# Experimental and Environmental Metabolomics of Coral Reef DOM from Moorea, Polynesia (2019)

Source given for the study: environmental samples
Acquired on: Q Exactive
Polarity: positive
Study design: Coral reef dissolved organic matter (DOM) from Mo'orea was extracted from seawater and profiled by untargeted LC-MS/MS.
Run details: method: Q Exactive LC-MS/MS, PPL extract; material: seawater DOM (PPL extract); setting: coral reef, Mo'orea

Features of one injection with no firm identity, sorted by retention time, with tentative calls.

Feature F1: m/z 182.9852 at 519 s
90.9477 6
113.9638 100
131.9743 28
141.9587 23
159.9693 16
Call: Likely inorganic or metal-containing ion.

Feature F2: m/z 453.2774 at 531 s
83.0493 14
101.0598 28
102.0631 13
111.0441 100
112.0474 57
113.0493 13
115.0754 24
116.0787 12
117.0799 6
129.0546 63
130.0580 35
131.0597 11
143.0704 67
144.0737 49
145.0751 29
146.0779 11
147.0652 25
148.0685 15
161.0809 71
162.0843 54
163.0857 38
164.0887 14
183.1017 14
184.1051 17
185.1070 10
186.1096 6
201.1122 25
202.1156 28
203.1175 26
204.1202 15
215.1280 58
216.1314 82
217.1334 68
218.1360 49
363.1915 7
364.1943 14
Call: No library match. Formula: undetermined. Small ions: 161.0809 C7H13O4+, 147.0652 C6H11O4+, 143.0704 C7H11O3+, 129.0546 C6H9O3+, 115.0754 C6H11O2+, 111.0441 C6H7O2+, 101.0598 C5H9O2+, 83.0493 C5H7O+.

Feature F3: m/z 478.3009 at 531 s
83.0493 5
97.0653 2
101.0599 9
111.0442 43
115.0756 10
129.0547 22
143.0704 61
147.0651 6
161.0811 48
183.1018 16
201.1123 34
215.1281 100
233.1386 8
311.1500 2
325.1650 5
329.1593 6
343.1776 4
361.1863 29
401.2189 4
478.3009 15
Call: C23H44NO9+; most likely C23H40O9 as [M+NH4]+. No structure assigned.
Assigned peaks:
478.3009 C23H44NO9+ (precursor)
361.1863 C17H29O8+
233.1386 C11H21O5+
215.1281 C11H19O4+
201.1123 C10H17O4+
183.1018 C10H15O3+
161.0811 C7H13O4+
147.0651 C6H11O4+
143.0704 C7H11O3+
129.0547 C6H9O3+
115.0756 C6H11O2+
111.0442 C6H7O2+
101.0599 C5H9O2+
83.0493 C5H7O+

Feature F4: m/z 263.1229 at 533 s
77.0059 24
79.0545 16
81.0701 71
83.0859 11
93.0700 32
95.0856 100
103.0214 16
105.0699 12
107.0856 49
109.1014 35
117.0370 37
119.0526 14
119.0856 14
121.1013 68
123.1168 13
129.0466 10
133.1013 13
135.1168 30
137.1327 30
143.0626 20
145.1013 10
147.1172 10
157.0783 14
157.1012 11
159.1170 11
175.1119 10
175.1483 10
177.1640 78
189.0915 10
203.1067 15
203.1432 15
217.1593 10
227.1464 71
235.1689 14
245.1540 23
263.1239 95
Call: Tentative composition C13H24ClOS+.
Assigned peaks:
263.1239 C13H24ClOS+ (precursor)
227.1464 C13H23OS+ loss of HCl
177.1640 C13H21+ loss of H3ClOS
175.1483 C13H19+ loss of H5ClOS
157.0783 C9H14Cl+
147.1172 C11H15+
143.0626 C8H12Cl+
137.1327 C10H17+
135.1168 C10H15+
133.1013 C10H13+
129.0466 C7H10Cl+
123.1168 C9H15+
121.1013 C9H13+
119.0856 C9H11+
119.0526 C5H11OS+
117.0370 C5H9OS+
109.1014 C8H13+
107.0856 C8H11+
105.0699 C8H9+
103.0214 C4H7OS+
95.0856 C7H11+
93.0700 C7H9+
83.0859 C6H11+
81.0701 C6H9+
79.0545 C6H7+
77.0059 C2H5OS+

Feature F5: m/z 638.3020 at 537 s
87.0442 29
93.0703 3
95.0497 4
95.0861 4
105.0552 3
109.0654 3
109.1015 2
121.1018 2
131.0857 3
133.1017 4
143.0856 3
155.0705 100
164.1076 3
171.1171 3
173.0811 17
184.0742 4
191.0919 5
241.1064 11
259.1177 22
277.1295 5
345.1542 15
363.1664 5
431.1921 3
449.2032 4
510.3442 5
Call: [M+NH4]+ of C28H44O15, probably CC(O)CC(=O)OC(C)CC(=O)OC(C)CC(=O)OC(C)CC(=O)OC(C)CC(=O)OC(C)CC(=O)OC(C)CC(=O)O.
Structure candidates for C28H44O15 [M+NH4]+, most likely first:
CC(O)CC(=O)OC(C)CC(=O)OC(C)CC(=O)OC(C)CC(=O)OC(C)CC(=O)OC(C)CC(=O)OC(C)CC(=O)O (73%)
none of these (27%)
Assigned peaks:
363.1664 C16H27O9+
345.1542 C16H25O8+
259.1177 C12H19O6+
241.1064 C12H17O5+
191.0919 C8H15O5+
173.0811 C8H13O4+
155.0705 C8H11O3+
87.0442 C4H7O2+

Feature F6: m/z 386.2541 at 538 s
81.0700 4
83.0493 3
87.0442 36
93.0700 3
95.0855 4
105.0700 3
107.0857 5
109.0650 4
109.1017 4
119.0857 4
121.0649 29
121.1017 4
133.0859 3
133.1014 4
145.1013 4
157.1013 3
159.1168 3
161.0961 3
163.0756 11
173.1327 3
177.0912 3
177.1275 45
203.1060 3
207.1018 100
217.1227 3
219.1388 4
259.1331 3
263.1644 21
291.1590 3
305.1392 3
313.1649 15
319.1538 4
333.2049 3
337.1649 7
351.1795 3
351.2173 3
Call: [M+NH4]+ of C20H32O6, probably Cc1cc(CCC(=O)OCCOCCOCCO)cc(C(C)(C)C)c1O.
Structure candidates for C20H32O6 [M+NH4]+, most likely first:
Cc1cc(CCC(=O)OCCOCCOCCO)cc(C(C)(C)C)c1O (77%)
none of these (23%)
Assigned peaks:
313.1649 C16H25O6+ (piece *c1cc(CCC(=O)OCCOCCOCCO)cc(C)c1O)
207.1018 C12H15O3+
177.1275 C12H17O+ (piece *Cc1cc(C)c(O)c(C(C)(C)C)c1)
163.0756 C10H11O2+
121.0649 C8H9O+
109.1017 C8H13+
107.0857 C8H11+
87.0442 C4H7O2+

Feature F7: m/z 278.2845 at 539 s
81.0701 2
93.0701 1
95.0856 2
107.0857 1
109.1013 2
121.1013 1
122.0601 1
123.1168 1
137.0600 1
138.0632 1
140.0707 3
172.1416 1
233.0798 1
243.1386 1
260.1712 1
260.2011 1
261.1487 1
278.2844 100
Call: Tentative composition C19H36N+.

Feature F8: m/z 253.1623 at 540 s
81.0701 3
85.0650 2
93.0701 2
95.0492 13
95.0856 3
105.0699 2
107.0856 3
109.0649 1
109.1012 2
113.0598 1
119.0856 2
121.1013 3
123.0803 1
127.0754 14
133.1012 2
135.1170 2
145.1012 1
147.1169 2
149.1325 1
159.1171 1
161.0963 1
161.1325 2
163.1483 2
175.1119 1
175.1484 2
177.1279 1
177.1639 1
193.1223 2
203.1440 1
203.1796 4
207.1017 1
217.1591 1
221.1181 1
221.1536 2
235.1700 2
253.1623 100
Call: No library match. Formula: undetermined. Small ions: 163.1483 C12H19+, 161.1325 C12H17+, 149.1325 C11H17+, 147.1169 C11H15+, 135.1170 C10H15+, 133.1012 C10H13+, 123.0803 C8H11O+, 121.1013 C9H13+, 119.0856 C9H11+, 109.1012 C8H13+, 109.0649 C7H9O+, 107.0856 C8H11+, 105.0699 C8H9+, 95.0856 C7H11+, 95.0492 C6H7O+, 93.0701 C7H9+, 85.0650 C5H9O+, 81.0701 C6H9+.

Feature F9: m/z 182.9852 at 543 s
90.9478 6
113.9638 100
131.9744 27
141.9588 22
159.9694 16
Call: Likely inorganic or metal-containing ion.

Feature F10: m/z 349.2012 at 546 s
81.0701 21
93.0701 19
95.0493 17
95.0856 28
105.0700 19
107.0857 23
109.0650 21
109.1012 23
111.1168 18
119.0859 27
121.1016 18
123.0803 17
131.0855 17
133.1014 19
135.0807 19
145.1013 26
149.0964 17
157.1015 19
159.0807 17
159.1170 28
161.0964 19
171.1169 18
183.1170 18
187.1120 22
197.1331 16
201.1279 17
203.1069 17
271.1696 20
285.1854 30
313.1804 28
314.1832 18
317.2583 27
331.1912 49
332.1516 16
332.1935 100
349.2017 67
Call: C20H29O5+; most likely C20H28O5 as [M+H]+. No structure assigned.
Assigned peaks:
349.2017 C20H29O5+ (precursor)
331.1912 C20H27O4+ loss of H2O
313.1804 C20H25O3+ loss of 2 H2O
285.1854 C19H25O2+ loss of CH2O2 + H2O
271.1696 C18H23O2+ loss of C2H6O3
203.1069 C13H15O2+
201.1279 C14H17O+
197.1331 C15H17+
187.1120 C13H15O+
183.1170 C14H15+
171.1169 C13H15+
161.0964 C11H13O+
159.1170 C12H15+
159.0807 C11H11O+
157.1015 C12H13+
149.0964 C10H13O+
145.1013 C11H13+
135.0807 C9H11O+
133.1014 C10H13+
131.0855 C10H11+
123.0803 C8H11O+
121.1016 C9H13+
119.0859 C9H11+
111.1168 C8H15+
109.1012 C8H13+
109.0650 C7H9O+
107.0857 C8H11+
105.0700 C8H9+
95.0856 C7H11+
95.0493 C6H7O+
93.0701 C7H9+
81.0701 C6H9+

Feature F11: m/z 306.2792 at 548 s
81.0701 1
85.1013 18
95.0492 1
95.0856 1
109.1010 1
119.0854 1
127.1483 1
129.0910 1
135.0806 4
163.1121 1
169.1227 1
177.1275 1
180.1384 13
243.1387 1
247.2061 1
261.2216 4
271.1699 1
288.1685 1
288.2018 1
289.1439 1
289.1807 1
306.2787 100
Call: C20H36NO+; most likely C20H35NO as [M+H]+. No structure assigned.
Assigned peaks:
306.2787 C20H36NO+ (precursor)
261.2216 C18H29O+ loss of C2H7N
247.2061 C17H27O+ loss of C3H9N
180.1384 C11H18NO+
177.1275 C12H17O+
135.0806 C9H11O+
127.1483 C9H19+
95.0856 C7H11+
95.0492 C6H7O+
85.1013 C6H13+

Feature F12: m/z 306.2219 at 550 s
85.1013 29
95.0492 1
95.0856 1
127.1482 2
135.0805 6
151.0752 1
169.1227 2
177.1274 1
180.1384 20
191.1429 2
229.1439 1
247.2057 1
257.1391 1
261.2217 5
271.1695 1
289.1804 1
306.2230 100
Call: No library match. Formula: undetermined. Small ions: 127.1482 C9H19+, 85.1013 C6H13+.

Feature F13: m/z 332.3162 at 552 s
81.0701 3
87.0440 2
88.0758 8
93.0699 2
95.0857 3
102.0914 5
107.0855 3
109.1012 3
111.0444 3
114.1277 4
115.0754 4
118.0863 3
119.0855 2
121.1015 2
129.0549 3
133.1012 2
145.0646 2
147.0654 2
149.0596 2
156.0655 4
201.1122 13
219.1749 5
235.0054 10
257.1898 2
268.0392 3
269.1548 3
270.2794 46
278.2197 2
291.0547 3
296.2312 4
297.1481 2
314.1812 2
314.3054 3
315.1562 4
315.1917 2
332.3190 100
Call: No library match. Formula candidates: C19H42NO3+ 0.76. Under C19H42NO3+: main product ions: 314.3054 C19H40NO2+, 270.2794 C17H36NO+, 121.1015 C9H13+, 118.0863 C5H12NO2+, 115.0754 C6H11O2+, 114.1277 C7H16N+, 109.1012 C8H13+, 107.0855 C8H11+, 102.0914 C5H12NO+, 95.0857 C7H11+, 93.0699 C7H9+, 88.0758 C4H10NO+, 87.0440 C4H7O2+, 81.0701 C6H9+.

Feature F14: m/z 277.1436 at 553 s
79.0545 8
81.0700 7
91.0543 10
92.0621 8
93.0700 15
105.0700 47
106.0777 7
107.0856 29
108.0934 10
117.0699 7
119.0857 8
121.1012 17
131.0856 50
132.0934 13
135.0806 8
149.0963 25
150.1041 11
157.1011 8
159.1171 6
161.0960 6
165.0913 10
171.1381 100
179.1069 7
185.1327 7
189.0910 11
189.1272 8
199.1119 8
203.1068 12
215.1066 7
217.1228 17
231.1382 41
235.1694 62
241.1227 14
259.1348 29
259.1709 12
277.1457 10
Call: Composition C16H21O4+; not identified further.
Assigned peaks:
277.1457 C16H21O4+ (precursor)
241.1227 C16H17O2+ loss of 2 H2O
231.1382 C15H19O2+ loss of CH2O2
217.1228 C14H17O2+ loss of C2H4O2
215.1066 C14H15O2+ loss of C2H6O2
203.1068 C13H15O2+ loss of C3H6O2
199.1119 C14H15O+ loss of C2H6O3
189.1272 C13H17O+ loss of C3H4O3
189.0910 C12H13O2+ loss of C4H8O2
185.1327 C14H17+ loss of C2H4O4
179.1069 C11H15O2+ loss of C5H6O2
165.0913 C10H13O2+
161.0960 C11H13O+
159.1171 C12H15+
157.1011 C12H13+
150.1041 C10H14O+•
149.0963 C10H13O+
135.0806 C9H11O+
132.0934 C10H12+•
131.0856 C10H11+
121.1012 C9H13+
119.0857 C9H11+
117.0699 C9H9+
107.0856 C8H11+
105.0700 C8H9+
93.0700 C7H9+
91.0543 C7H7+
81.0700 C6H9+
79.0545 C6H7+

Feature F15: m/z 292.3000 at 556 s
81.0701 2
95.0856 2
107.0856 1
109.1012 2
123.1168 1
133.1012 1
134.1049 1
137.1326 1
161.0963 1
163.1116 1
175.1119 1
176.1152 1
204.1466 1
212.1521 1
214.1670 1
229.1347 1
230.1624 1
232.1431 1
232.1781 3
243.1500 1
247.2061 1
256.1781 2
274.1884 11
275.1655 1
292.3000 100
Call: Composition C20H38N+; not identified further. This scan alone may not settle the call.

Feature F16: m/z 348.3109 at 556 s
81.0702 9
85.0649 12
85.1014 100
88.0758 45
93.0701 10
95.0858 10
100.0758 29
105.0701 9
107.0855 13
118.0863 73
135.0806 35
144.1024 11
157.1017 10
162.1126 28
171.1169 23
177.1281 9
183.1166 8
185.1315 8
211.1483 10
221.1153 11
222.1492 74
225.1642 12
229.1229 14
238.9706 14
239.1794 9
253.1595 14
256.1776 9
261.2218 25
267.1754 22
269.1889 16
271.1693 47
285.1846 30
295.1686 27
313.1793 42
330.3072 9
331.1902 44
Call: Composition C19H42NO4+; not identified further. This scan alone may not settle the call.
